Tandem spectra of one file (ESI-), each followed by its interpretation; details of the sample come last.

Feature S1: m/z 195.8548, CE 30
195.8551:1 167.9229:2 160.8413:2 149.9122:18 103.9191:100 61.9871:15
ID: Reads as inorganic or metal-containing ion. Confidence 0.80. The spectrum may be mixed. tR 12.6 min.

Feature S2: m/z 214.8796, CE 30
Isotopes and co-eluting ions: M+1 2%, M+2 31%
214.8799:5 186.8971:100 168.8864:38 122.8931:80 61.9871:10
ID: Reads as inorganic or metal-containing ion. Confidence 0.80. tR 12.6 min.

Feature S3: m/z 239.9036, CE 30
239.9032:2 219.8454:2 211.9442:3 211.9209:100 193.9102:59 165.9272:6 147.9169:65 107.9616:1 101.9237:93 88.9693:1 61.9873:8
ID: Reads as inorganic or metal-containing ion. Confidence 0.80. tR 12.6 min.

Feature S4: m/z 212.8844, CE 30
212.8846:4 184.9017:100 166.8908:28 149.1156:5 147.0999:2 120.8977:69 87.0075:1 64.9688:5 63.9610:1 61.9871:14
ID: Reads as inorganic or metal-containing ion. Confidence 0.80. tR 12.6 min.

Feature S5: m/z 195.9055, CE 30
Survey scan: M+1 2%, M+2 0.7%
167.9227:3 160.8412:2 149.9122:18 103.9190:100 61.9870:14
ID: Reads as inorganic or metal-containing ion. Confidence 0.80. tR 12.6 min.

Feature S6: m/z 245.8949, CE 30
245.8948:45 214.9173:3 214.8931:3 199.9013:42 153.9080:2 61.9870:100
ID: Reads as inorganic or metal-containing ion. This scan alone may not settle the call. Confidence 0.78. tR 12.6 min.

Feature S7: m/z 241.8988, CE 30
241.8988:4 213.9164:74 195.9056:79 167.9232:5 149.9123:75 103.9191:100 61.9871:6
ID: Reads as inorganic or metal-containing ion. Confidence 0.80. tR 12.6 min.

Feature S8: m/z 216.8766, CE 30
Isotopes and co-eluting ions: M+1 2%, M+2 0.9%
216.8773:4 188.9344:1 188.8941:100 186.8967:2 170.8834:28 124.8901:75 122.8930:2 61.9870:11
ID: Reads as inorganic or metal-containing ion. Confidence 0.80. tR 12.6 min.

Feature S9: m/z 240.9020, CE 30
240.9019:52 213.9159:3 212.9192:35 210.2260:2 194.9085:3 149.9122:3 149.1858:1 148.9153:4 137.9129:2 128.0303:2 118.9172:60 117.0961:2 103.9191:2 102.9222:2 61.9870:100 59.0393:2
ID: Reads as inorganic or metal-containing ion. Confidence 0.80. tR 12.6 min.

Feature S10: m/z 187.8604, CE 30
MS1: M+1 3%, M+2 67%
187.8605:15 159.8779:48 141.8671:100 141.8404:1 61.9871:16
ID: Reads as inorganic or metal-containing ion. Confidence 0.80. tR 12.6 min.

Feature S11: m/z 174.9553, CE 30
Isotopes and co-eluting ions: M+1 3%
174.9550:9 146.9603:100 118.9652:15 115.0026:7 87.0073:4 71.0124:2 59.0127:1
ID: Reads as inorganic or metal-containing ion. Confidence 0.80. tR 12.6 min.

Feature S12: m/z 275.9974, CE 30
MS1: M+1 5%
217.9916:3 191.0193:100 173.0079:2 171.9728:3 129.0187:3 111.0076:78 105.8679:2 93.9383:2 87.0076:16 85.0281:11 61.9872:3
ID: Fragments with one fitting formula: 111.0076 C5H3O3-, 87.0076 C3H3O3-. tR 12.6 min.

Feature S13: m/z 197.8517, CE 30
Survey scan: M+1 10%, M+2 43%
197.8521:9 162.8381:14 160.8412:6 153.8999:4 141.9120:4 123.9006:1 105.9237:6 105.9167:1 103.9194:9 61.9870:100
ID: Reads as inorganic or metal-containing ion. Confidence 0.80. tR 12.6 min.

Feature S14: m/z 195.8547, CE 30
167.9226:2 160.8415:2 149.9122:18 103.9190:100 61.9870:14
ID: Reads as inorganic or metal-containing ion. Confidence 0.80. The spectrum may be mixed. tR 12.6 min.

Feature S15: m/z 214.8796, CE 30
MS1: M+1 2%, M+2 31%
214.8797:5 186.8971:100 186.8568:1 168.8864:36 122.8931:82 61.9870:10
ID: Reads as inorganic or metal-containing ion. Confidence 0.80. tR 12.6 min.

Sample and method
Organism or sample type: Arabidopsis thaliana
Instrument: Thermo Q Exactive HF hybrid Orbitrap
Method: HILIC amide, negative mode
Material: plant tissue
Title: Arabidopsis Nit1 knockout metabolomics
